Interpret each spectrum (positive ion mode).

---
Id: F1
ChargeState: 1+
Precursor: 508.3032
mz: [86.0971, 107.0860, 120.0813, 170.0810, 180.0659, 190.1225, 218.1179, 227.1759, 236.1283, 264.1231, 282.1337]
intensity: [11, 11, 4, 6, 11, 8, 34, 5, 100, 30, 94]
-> Fragments with one fitting formula: 107.0860 C8H11+, 86.0971 C5H12N+. Tentative formulas, best first: C26H42N3O7+ 0.15. Elutes at 4.3 min.

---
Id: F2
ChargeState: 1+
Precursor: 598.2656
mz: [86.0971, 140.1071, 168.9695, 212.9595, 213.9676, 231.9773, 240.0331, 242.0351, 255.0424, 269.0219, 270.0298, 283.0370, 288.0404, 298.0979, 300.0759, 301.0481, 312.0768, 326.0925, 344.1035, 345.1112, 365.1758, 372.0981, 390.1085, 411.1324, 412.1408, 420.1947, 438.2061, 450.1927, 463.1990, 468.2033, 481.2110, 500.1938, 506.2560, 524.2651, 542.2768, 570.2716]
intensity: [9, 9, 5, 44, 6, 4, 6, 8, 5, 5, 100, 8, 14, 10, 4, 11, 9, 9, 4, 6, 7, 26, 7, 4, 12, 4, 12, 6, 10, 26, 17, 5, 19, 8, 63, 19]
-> Mass differences fit CO to 570.2716. Fragments with one fitting formula: 140.1071 C8H14NO+, 86.0971 C5H12N+. Elutes at 4.3 min.

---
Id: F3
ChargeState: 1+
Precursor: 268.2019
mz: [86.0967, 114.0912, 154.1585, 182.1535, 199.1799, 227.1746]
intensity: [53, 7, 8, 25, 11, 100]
ion: ["C5H12N+", "C6H12NO+", "C10H20N+", "C11H20NO+ (C3H6N2O lost)", "C11H23N2O+ (C3H3NO lost)", "C12H23N2O2+ (C2H3N lost)"]
-> Ion formula probably C14H26N3O2+. This ion alone may not settle the call. Elutes at 4.3 min.

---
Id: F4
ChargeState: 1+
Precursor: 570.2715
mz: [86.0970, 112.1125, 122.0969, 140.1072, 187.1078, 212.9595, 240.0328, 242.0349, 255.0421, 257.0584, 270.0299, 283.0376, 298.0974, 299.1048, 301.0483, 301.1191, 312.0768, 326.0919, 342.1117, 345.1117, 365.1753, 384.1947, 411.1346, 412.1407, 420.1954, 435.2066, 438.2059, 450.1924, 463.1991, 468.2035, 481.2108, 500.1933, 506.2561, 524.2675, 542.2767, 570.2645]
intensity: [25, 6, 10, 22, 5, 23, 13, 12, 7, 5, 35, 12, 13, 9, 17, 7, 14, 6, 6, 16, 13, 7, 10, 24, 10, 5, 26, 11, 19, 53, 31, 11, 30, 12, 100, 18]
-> Mass differences fit CO to 542.2767, CH2O2 to 524.2675, CH2O2 + H2O to 506.2561. Fragments with one fitting formula: 140.1072 C8H14NO+, 122.0969 C8H12N+, 112.1125 C7H14N+, 86.0970 C5H12N+. Elutes at 4.3 min.

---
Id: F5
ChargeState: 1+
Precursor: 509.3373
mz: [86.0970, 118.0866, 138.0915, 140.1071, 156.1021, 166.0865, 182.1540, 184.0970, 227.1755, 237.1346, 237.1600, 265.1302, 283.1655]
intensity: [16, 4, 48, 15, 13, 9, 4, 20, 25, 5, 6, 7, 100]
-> Fragments with one fitting formula: 156.1021 C8H14NO2+, 140.1071 C8H14NO+, 138.0915 C8H12NO+, 86.0970 C5H12N+. Tentative formulas, best first: C31H45N2O4+ 0.40. Elutes at 4.3 min.

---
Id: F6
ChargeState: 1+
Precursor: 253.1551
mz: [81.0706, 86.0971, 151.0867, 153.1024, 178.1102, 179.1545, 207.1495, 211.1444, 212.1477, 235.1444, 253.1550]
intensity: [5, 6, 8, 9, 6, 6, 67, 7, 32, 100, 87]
ion: ["C6H9+", "C5H12N+", "C8H11N2O+", "C8H13N2O+", null, "C11H19N2+ (C2H2O3 lost)", "C12H19N2O+ (CH2O2 lost)", "C11H19N2O2+ (C2H2O lost)", null, "C13H19N2O2+ (H2O lost)", "C13H21N2O3+ precursor"]
-> Ion C13H21N2O3+, likely [M+H]+ of C13H20N2O3; structure open. Elutes at 4.3 min.

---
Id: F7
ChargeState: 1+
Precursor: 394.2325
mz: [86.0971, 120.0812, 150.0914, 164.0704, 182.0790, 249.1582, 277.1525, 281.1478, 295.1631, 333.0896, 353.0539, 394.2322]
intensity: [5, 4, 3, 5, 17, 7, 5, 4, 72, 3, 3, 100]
ion: ["C5H12N+", "C8H10N+", "C9H12NO+", "C9H10NO2+", "C7H13NNaO3+", "C12H22N2NaO2+", "C13H22N2NaO3+", "C12H22N2NaO4+", "C13H24N2NaO4+ (C5H9NO lost)", null, null, "C18H33N3NaO5+ precursor"]
-> Ion formula probably C18H33N3NaO5+. Elutes at 4.4 min.

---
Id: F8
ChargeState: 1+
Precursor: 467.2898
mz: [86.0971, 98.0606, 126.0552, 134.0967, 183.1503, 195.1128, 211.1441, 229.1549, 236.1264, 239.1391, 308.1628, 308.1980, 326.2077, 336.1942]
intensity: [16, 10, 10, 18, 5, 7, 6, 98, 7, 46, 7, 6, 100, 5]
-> Fragments with one fitting formula: 134.0967 C9H12N+, 126.0552 C6H8NO2+, 98.0606 C5H8NO+, 86.0971 C5H12N+. Elutes at 4.4 min.

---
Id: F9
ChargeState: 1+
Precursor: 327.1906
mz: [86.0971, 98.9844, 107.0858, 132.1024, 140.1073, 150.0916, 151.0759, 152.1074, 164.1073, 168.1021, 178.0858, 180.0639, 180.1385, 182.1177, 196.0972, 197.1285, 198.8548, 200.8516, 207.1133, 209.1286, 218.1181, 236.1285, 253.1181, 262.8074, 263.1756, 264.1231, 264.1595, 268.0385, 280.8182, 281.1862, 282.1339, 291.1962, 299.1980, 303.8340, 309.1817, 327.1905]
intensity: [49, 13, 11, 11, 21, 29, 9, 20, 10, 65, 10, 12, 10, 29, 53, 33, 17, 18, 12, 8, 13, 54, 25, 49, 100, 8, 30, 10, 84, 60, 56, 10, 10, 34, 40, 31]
ion: ["C5H12N+", null, "C8H11+", "C6H14NO2+", "C8H14NO+", "C9H12NO+", "C9H11O2+", "C9H14NO+", "C10H14NO+", "C9H14NO2+", "C10H12NO2+", null, "C11H18NO+", "C10H16NO2+", "C10H14NO3+", "C10H17N2O2+", null, null, "C11H15N2O2+", "C11H17N2O2+", "C13H16NO2+", "C13H18NO3+ (C3H9NO2 lost)", "C12H17N2O4+ (C4H10O lost)", null, "C15H23N2O2+ (CH2O2 + H2O lost)", "C14H18NO4+ (C2H9NO lost)", "C15H22NO3+ (CH5NO2 lost)", null, null, "C15H25N2O3+ (CH2O2 lost)", "C14H20NO5+ (C2H7N lost)", null, "C15H27N2O4+ (CO lost)", null, "C16H25N2O4+ (H2O lost)", "C16H27N2O5+ precursor"]
-> Ion formula probably C16H27N2O5+. This scan alone may not settle the call. Elutes at 4.4 min.

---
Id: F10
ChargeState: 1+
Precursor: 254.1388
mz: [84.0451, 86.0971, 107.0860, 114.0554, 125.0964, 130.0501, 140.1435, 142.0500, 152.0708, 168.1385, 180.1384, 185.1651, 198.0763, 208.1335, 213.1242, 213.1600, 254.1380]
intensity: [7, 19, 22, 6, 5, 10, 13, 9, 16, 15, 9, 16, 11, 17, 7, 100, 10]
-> Mass differences fit CH2O2 to 208.1335, C4H8 to 198.0763, C3H2O3 to 168.1385. Fragments with one fitting formula: 168.1385 C10H18NO+, 152.0708 C8H10NO2+, 142.0500 C6H8NO3+, 140.1435 C9H18N+, 130.0501 C5H8NO3+, 125.0964 C8H13O+, 114.0554 C5H8NO2+, 107.0860 C8H11+, 86.0971 C5H12N+, 84.0451 C4H6NO+. Elutes at 4.5 min.

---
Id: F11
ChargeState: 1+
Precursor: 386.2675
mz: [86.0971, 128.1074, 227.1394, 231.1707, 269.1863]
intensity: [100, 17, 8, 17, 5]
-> Fragments with one fitting formula: 128.1074 C7H14NO+, 86.0971 C5H12N+. Tentative formulas, best first: C24H36NO3+ 0.18. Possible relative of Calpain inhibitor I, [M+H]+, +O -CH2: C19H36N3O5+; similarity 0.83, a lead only. Elutes at 4.5 min.

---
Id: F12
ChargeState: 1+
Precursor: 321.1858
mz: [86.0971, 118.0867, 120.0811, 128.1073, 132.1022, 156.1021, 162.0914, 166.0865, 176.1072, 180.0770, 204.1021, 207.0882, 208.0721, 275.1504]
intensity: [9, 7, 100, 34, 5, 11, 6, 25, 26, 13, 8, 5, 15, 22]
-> Fragments with one fitting formula: 156.1021 C8H14NO2+, 128.1073 C7H14NO+, 120.0811 C8H10N+, 118.0867 C5H12NO2+, 86.0971 C5H12N+. Elutes at 4.5 min.

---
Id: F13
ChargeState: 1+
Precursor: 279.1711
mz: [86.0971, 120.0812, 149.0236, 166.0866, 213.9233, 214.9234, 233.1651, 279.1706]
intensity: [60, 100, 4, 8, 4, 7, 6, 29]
ion: ["C5H12N+", "C8H10N+", "C8H5O3+", "C9H12NO2+", null, null, "C14H21N2O+ (CH2O2 lost)", "C15H23N2O3+ precursor"]
-> Tentatively H-Phe-Leu-OH, CC(C)CC(NC(=O)C(N)Cc1ccccc1)C(=O)O or a related isomer (C15H22N2O3, [M+H]+). Likely class: Carboxylic acids and derivatives. Elutes at 4.5 min.

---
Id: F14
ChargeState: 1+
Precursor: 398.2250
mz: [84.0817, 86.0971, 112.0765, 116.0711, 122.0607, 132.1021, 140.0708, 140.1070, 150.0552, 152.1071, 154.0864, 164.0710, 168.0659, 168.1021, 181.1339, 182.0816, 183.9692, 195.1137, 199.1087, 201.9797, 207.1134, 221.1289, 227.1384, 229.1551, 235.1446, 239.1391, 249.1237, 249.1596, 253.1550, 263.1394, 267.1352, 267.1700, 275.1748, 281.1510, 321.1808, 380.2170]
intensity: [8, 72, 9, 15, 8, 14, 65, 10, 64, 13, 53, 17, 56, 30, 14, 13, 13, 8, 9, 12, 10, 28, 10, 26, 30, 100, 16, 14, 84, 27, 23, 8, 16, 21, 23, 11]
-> Fragments with one fitting formula: 168.0659 C8H10NO3+, 154.0864 C8H12NO2+, 152.1071 C9H14NO+, 140.0708 C7H10NO2+, 132.1021 C6H14NO2+, 122.0607 C7H8NO+, 116.0711 C5H10NO2+, 112.0765 C6H10NO+, 86.0971 C5H12N+. Elutes at 4.5 min.

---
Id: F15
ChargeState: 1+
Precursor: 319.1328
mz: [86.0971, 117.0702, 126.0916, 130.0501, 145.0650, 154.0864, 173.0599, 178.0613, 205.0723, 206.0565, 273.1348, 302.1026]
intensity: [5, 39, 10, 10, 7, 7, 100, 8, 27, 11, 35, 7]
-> Fragments with one fitting formula: 154.0864 C8H12NO2+, 130.0501 C5H8NO3+, 126.0916 C7H12NO+, 117.0702 C9H9+. Elutes at 4.5 min.

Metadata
Mass spectrometer: Q Exactive
Sample: extract: PPL SPE, not acidified; medium: iron-free medium; run type: medium control; method: native ESI with post-column iron addition
Project: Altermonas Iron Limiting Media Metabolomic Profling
